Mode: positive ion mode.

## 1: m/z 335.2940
m/z 81.010, Int. 6
m/z 109.052, Int. 6
m/z 123.135, Int. 11
m/z 137.123, Int. 7
m/z 149.188, Int. 7
m/z 151.120, Int. 7
m/z 165.133, Int. 6
m/z 179.202, Int. 11
m/z 193.136, Int. 5
m/z 205.236, Int. 6
m/z 209.241, Int. 8
m/z 221.193, Int. 8
m/z 223.157, Int. 8
m/z 233.272, Int. 6
m/z 235.136, Int. 7
m/z 237.197, Int. 7
m/z 251.216, Int. 6
m/z 265.165, Int. 6
m/z 279.237, Int. 7
m/z 299.222, Int. 16
m/z 317.282, Int. 100 "C22H37O+ (H2O lost)"
m/z 318.179, Int. 5
Call: Best ion formula, uncertain: C22H39O2+. Elutes at 1229 s.

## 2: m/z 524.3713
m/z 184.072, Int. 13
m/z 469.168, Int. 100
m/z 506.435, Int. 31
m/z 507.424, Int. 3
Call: Best ion formula, uncertain: C26H55NO7P+. A better scan would help confirm this. Some main peaks are unassigned, so the spectrum may be mixed. Elutes at 1239 s.

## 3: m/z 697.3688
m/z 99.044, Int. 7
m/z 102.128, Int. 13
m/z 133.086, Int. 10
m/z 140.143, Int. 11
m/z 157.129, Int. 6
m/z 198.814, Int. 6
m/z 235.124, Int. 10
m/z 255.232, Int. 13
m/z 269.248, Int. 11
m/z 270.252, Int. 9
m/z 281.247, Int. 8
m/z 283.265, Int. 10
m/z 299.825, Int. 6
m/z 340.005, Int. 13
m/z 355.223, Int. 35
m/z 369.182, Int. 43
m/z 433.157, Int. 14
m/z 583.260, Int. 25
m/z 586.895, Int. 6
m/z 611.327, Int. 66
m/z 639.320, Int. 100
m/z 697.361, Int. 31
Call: Ranked ion formulas (unconfirmed): C39H57N2O5S2+ (score 0.11, explains 84%). Small ions: 140.143 C9H18N+, 133.086 C6H13O3+, 102.128 C6H16N+, 99.044 C5H7O2+. Elutes at 1255 s.

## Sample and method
Organism: Homo sapiens
Mass spectrometer: LTQ Orbitrap Velos
Preparation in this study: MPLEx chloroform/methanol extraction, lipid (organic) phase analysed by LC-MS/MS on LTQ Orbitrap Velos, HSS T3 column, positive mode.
Run details: method: lipidomics, positive mode, HSS T3 column, LTQ Orbitrap Velos; extract: MPLEx chloroform phase (lipids); time: 24 h; treatment: icMERS-CoV infection; material: primary human microvascular endothelial cells
Data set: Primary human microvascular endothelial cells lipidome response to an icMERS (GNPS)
Keywords: omics, lipidomics, MERS-CoV
MassIVE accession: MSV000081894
